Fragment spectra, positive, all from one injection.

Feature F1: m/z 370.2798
large (> 20 %): 87.0440 [C4H7O2+] 97.0646 [C6H9O+] 115.0752 [C6H11O2+] 159.1014 [C8H15O3+] | small (≤ 20 %): 81.0698 89.0596 [C4H9O2+] 95.0853 [C7H11+] 103.0752 [C5H11O2+] 105.0545 [C4H9O3+] 107.0701 [C4H11O3+] 107.0853 [C8H11+] 109.1009 117.0908 119.0854 [C9H11+] 121.1011 123.0803 141.0907 145.1008 167.1063 173.1170 [C9H17O3+] 191.1274 [C9H19O4+] 271.1681 289.1425 289.1785 299.1629 299.1994 306.2260 317.1371 317.1740 317.2109 335.1473 335.1845 335.2216 353.1573 353.1956 370.2747
Interpretation: Best ion formula, uncertain: C17H40NO7+. Retention time: 418 s.

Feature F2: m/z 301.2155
large (> 20 %): 81.0699 [C6H9+] 95.0854 [C7H11+] 105.0697 [C8H9+] 109.1010 [C8H13+] 119.0853 [C9H11+] 127.1115 [C8H15O+] 145.1010 197.1321 [C15H17+] 215.1429 [C15H19O+ (loss of C5H10O)] 283.1334 283.1714 301.2164 [C20H29O2+ (precursor)] | small (≤ 20 %): 85.0648 [C5H9O+] 93.0697 [C7H9+] 107.0852 [C8H11+] 119.0489 [C8H7O+] 121.1010 123.1166 [C9H15+] 131.0853 [C10H11+] 133.1009 135.1163 [C10H15+] 143.0854 [C11H11+] 155.1063 [C9H15O2+] 157.1011 [C12H13+] 159.1166 169.1024 171.1165 [C13H15+] 173.1325 [C13H17+] 175.1115 [C12H15O+] 185.1322 [C14H17+] 195.1168 241.1222 255.1760 257.1289 283.2046 [C20H27O+ (loss of H2O)] 286.1304
Interpretation: Best ion formula, uncertain: C20H29O2+. Retention time: 444 s.

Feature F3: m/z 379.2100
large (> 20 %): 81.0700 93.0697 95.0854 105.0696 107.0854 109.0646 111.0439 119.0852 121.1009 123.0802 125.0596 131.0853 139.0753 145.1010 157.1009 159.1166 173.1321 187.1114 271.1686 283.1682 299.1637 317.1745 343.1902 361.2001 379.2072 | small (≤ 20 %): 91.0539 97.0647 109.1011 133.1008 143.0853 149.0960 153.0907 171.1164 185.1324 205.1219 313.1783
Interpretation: Losses from the precursor: H2O to 361.2001. Formula candidates: C21H31O6+ (100% of fragment height). If right, neutral C21H30O6, [M+H]+. If C21H31O6+: fragment formulas: 361.2001 C21H29O5+, 343.1902 C21H27O4+, 317.1745 C19H25O4+, 313.1783 C20H25O3+, 299.1637 C19H23O3+, 283.1682 C19H23O2+, 271.1686 C18H23O2+, 205.1219 C13H17O2+, 187.1114 C13H15O+, 185.1324 C14H17+, 173.1321 C13H17+, 171.1164 C13H15+, 157.1009 C12H13+, 153.0907 C9H13O2+, 149.0960 C10H13O+, 143.0853 C11H11+, 139.0753 C8H11O2+, 131.0853 C10H11+, 125.0596 C7H9O2+, 123.0802 C8H11O+, 119.0852 C9H11+, 111.0439 C6H7O2+, 109.1011 C8H13+, 109.0646 C7H9O+, 107.0854 C8H11+, 105.0696 C8H9+, 97.0647 C6H9O+, 95.0854 C7H11+, 93.0697 C7H9+, 91.0539 C7H7+, 81.0700 C6H9+. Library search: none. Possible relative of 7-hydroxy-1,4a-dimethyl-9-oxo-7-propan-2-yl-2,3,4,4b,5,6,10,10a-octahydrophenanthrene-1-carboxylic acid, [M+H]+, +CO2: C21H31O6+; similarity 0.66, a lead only. Retention time: 434 s.

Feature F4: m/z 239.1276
large (> 20 %): 81.0699 [C6H9+] 83.0855 [C6H11+] 93.0697 [C7H9+] 95.0488 [C6H7O+] 95.0854 [C7H11+] 105.0333 [C7H5O+] 105.0696 [C8H9+] 107.0853 [C8H11+] 109.0647 [C7H9O+] 109.1010 [C8H13+] 111.0802 [C7H11O+] 119.0854 [C9H11+] 121.1009 123.0802 [C8H11O+] 123.1166 [C9H15+] 125.0958 [C8H13O+] 133.1010 135.1165 [C10H15+] 137.0957 [C9H13O+] 147.1166 [C11H15+ (loss of C2H4O4)] 151.1115 [C10H15O+ (loss of C3H4O3)] 153.0908 [C9H13O2+ (loss of C4H6O2)] 161.0958 [C11H13O+ (loss of C2H6O3)] 161.1323 [C12H17+ (loss of CH2O4)] 163.0751 [C10H11O2+ (loss of C3H8O2)] 175.1115 [C12H15O+ (loss of CH2O2 + H2O)] 175.1479 179.1064 [C11H15O2+ (loss of C2H4O2)] 181.0856 [C10H13O3+ (loss of C3H6O)] 193.1218 [C12H17O2+ (loss of CH2O2)] 193.1584 197.1168 [C11H17O3+ (loss of C2H2O)] 203.1428 221.1174 [C13H17O3+ (loss of H2O)] 221.1533 239.1273 [C13H19O4+ (precursor)]
Interpretation: The ion is C13H19O4+. Retention time: 442 s.

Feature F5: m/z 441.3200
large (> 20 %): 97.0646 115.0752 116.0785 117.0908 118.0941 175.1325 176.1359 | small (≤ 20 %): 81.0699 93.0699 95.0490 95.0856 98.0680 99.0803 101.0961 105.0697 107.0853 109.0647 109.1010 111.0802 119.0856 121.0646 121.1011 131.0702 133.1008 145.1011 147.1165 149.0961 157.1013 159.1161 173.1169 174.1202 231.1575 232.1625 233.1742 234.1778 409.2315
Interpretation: Low-mass fragments fit 173.1169 C9H17O3+, 131.0702 C6H11O3+, 119.0856 C9H11+, 117.0908 C6H13O2+, 115.0752 C6H11O2+, 109.1010 C8H13+, 109.0647 C7H9O+, 107.0853 C8H11+, 101.0961 C6H13O+, 99.0803 C6H11O+, 97.0646 C6H9O+, 95.0856 C7H11+, 93.0699 C7H9+, 81.0699 C6H9+. No confident formula. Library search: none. Retention time: 430 s.

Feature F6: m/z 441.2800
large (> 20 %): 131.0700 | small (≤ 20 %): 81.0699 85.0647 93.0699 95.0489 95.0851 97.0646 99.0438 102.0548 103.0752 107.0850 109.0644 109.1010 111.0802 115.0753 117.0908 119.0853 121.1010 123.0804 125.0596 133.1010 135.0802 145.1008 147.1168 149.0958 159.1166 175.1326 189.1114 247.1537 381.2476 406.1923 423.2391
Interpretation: Low-mass fragments fit 131.0700 C6H11O3+, 117.0908 C6H13O2+, 115.0753 C6H11O2+, 103.0752 C5H11O2+, 102.0548 C4H8NO2+. Formula candidates: C19H41N2O9+ (100% of fragment height). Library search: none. Retention time: 397 s.

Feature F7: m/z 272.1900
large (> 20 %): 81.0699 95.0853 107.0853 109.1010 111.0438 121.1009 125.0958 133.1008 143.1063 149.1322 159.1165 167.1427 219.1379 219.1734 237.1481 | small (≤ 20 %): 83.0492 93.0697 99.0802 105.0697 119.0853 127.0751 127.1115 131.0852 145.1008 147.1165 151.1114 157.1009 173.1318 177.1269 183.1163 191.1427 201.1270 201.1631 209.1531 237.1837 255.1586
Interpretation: Low-mass fragments fit 149.1322 C11H17+, 109.1010 C8H13+, 107.0853 C8H11+, 95.0853 C7H11+, 93.0697 C7H9+, 81.0699 C6H9+. No confident formula. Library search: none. Retention time: 417 s.

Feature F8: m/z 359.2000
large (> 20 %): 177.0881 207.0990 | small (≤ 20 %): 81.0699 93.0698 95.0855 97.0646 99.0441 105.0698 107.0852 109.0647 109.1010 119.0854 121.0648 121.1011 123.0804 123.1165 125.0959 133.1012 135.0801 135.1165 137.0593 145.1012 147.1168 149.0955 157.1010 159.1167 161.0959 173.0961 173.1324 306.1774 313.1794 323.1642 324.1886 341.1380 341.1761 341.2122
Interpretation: Low-mass fragments fit 173.1324 C13H17+, 157.1010 C12H13+, 149.0955 C10H13O+, 147.1168 C11H15+, 135.1165 C10H15+, 135.0801 C9H11O+, 125.0959 C8H13O+, 123.1165 C9H15+, 123.0804 C8H11O+, 121.0648 C8H9O+, 119.0854 C9H11+, 109.1010 C8H13+, 109.0647 C7H9O+, 107.0852 C8H11+, 105.0698 C8H9+, 99.0441 C5H7O2+, 97.0646 C6H9O+, 95.0855 C7H11+, 93.0698 C7H9+, 81.0699 C6H9+. No confident formula. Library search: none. Retention time: 422 s.

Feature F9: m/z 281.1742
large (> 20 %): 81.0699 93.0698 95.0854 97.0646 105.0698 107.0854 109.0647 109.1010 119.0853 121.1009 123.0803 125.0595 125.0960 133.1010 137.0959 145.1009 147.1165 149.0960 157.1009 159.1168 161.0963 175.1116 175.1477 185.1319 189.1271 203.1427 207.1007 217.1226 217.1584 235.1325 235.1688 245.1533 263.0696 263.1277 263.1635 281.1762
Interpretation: Losses from the precursor: H2O to 263.1635, 2 H2O to 245.1533, CH2O2 to 235.1688, CH2O2 + H2O to 217.1584. Low-mass fragments fit 149.0960 C10H13O+, 147.1165 C11H15+, 137.0959 C9H13O+, 125.0960 C8H13O+, 125.0595 C7H9O2+, 123.0803 C8H11O+, 119.0853 C9H11+, 109.1010 C8H13+, 109.0647 C7H9O+, 107.0854 C8H11+, 105.0698 C8H9+, 97.0646 C6H9O+, 95.0854 C7H11+, 93.0698 C7H9+, 81.0699 C6H9+. No confident formula. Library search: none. Retention time: 435 s.

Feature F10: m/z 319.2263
large (> 20 %): 81.0699 [C6H9+] 93.0698 [C7H9+] 95.0853 [C7H11+] 99.0803 [C6H11O+] 105.0697 [C8H9+] 107.0854 [C8H11+] 109.0647 [C7H9O+] 109.1010 [C8H13+] 111.0439 [C6H7O2+] 119.0853 [C9H11+] 121.1010 127.0751 [C7H11O2+] 127.1115 [C8H15O+] 129.0545 [C6H9O3+] 131.0853 [C10H11+] 133.1009 135.0802 [C9H11O+] 143.0853 [C11H11+] 145.1009 149.0959 [C10H13O+] 157.1009 [C12H13+] 159.1166 171.1164 [C13H15+] 173.1321 [C13H17+] 185.1322 [C14H17+] 187.1478 [C14H19+] 197.1322 201.1271 [C14H17O+] 213.1631 [C16H21+] 215.1430 [C15H19O+] 273.1482 283.1689 283.2050 [C20H27O+ (loss of 2 H2O)] 301.1422 301.1789 301.2139
Interpretation: The ion is C20H31O3+. Retention time: 442 s.

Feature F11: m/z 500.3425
large (> 20 %): 117.0544 [C5H9O3+] 131.0701 [C6H11O3+] | small (≤ 20 %): 87.0439 89.0595 93.0699 95.0851 101.0595 [C5H9O2+] 103.0751 107.0853 109.0647 115.0752 [C6H11O2+] 117.0908 [C6H13O2+] 121.1011 123.0802 132.0733 166.1587 [C11H20N+] 175.0966 [C8H15O4+] 175.1326 [C9H19O3+] 233.1355 447.3429
Interpretation: Ion C23H50NO10+, likely [M+NH4]+ of C23H46O10; structure open. Retention time: 439 s.
Ranked candidates for C23H46O10 [M+NH4]+: 0.12 CC(O)COC(C)COC(C)COC(C)COC(C)COC(C)COC(C)COCC(=O)O (in silico) | 0.04 CC(CO)OCC(C)OCC(C)OCC(C)OCC(C)OCC(C)OCC(C)OCC(=O)O (in silico) | 0.03 CC(O)COC(C)COC(C)COC(C)COC(C)COC(C)COC(C)COC(=O)CO (in silico) | 0.81 something else

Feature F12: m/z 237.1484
large (> 20 %): 81.0699 [C6H9+] 95.0853 [C7H11+] 105.0697 [C8H9+] 107.0853 [C8H11+] 109.1010 [C8H13+] 119.0853 [C9H11+] 121.1009 133.1009 145.1009 149.0959 [C10H13O+ (loss of C4H8O2)] 159.1166 173.1322 [C13H17+ (loss of CH2O2 + H2O)] 177.1271 [C12H17O+ (loss of C2H4O2)] 191.1425 [C13H19O+ (loss of CH2O2)] 219.1385 [C14H19O2+ (loss of H2O)] 219.1738 237.1473 [C14H21O3+ (precursor)] | small (≤ 20 %): 93.0698 [C7H9+] 109.0646 [C7H9O+] 111.0438 [C6H7O2+] 111.0802 [C7H11O+] 123.1165 [C9H15+] 131.0853 [C10H11+] 135.0801 [C9H11O+] 135.1165 [C10H15+] 147.1165 [C11H15+ (loss of C3H6O3)] 149.1324 [C11H17+ (loss of C3H4O3)] 151.1113 [C10H15O+ (loss of C4H6O2)] 161.1322 [C12H17+ (loss of C2H4O3)] 163.0751 [C10H11O2+ (loss of C4H10O)] 163.1114 [C11H15O+ (loss of C3H6O2)] 177.0907 [C11H13O2+ (loss of C3H8O)] 191.1063 [C12H15O2+ (loss of C2H6O)] 201.1270 [C14H17O+ (loss of 2 H2O)] 201.1633 219.1027
Interpretation: The ion is C14H21O3+. Retention time: 419 s.

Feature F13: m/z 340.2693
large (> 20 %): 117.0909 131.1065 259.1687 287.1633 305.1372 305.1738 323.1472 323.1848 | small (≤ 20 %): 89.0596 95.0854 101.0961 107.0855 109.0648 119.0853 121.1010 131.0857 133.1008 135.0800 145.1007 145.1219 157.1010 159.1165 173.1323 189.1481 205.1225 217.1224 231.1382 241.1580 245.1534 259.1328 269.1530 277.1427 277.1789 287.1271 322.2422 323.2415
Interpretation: Ion C16H38NO6+, likely [M+NH4]+ of C16H34O6; structure open. Much of the strong signal is not assigned to this ion. Retention time: 405 s.

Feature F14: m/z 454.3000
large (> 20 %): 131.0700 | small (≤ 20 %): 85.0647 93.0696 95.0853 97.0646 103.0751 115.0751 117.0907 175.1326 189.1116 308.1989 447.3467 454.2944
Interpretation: Formula candidates: C21H44NO9+ (84% of fragment height). If right, neutral C21H40O9, [M+NH4]+. If C21H44NO9+: main product ions: 189.1116 C9H17O4+, 131.0700 C6H11O3+, 117.0907 C6H13O2+, 115.0751 C6H11O2+, 103.0751 C5H11O2+, 97.0646 C6H9O+. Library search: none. Retention time: 437 s.

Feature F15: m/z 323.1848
large (> 20 %): 81.0699 [C6H9+] 83.0491 [C5H7O+] 85.0648 [C5H9O+] 93.0698 [C7H9+] 95.0854 [C7H11+] 99.0439 [C5H7O2+] 105.0698 [C8H9+] 107.0854 [C8H11+] 109.0647 [C7H9O+] 109.1011 [C8H13+] 119.0854 [C9H11+] 121.1010 123.0803 [C8H11O+] 133.1009 135.0802 [C9H11O+] 145.1010 149.0960 [C10H13O+] 157.1008 [C12H13+] 159.1166 161.0959 [C11H13O+] 163.1114 [C11H15O+] 165.0910 [C10H13O2+] 171.1165 [C13H15+] 173.1322 [C13H17+] 189.1272 [C13H17O+] 231.1377 [C15H19O2+ (loss of C3H8O3)] 231.1738 [C16H23O+ (loss of C2H4O4)] 241.1585 [C17H21O+ (loss of CH6O4)] 245.1535 [C16H21O2+ (loss of C2H6O3)] 259.1700 277.1802 [C17H25O3+ (loss of CH2O2)] 287.1650 287.2010 305.1752 [C18H25O4+ (loss of H2O)] 305.2116 323.1844 [C18H27O5+ (precursor)]
Interpretation: Ion C18H27O5+, likely [M+H]+ of C18H26O5; structure open. Retention time: 425 s.

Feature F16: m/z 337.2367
large (> 20 %): 81.0699 [C6H9+] 91.0540 [C7H7+] 93.0697 [C7H9+] 95.0490 [C6H7O+] 95.0854 [C7H11+] 97.0646 [C6H9O+] 105.0697 [C8H9+] 107.0854 [C8H11+] 109.0645 [C7H9O+] 109.1010 [C8H13+] 119.0854 [C9H11+] 121.1009 123.0801 [C8H11O+] 127.1114 [C8H15O+] 131.0851 [C10H11+] 133.1009 135.0801 [C9H11O+] 145.1010 147.1164 [C11H15+] 149.0958 [C10H13O+] 155.1065 [C9H15O2+] 157.1008 [C12H13+] 159.1166 161.0957 [C11H13O+] 163.1112 [C11H15O+] 173.1320 [C13H17+] 181.1218 [C11H17O2+] 185.1321 [C14H17+] 273.1478 291.1580 301.1422 301.1787 301.2153 [C20H29O2+ (loss of 2 H2O)] 319.1529 319.1893 319.2263 [C20H31O3+ (loss of H2O)]
Interpretation: Ion C20H33O4+, likely [M+H]+ of C20H32O4; structure open. Retention time: 397 s.
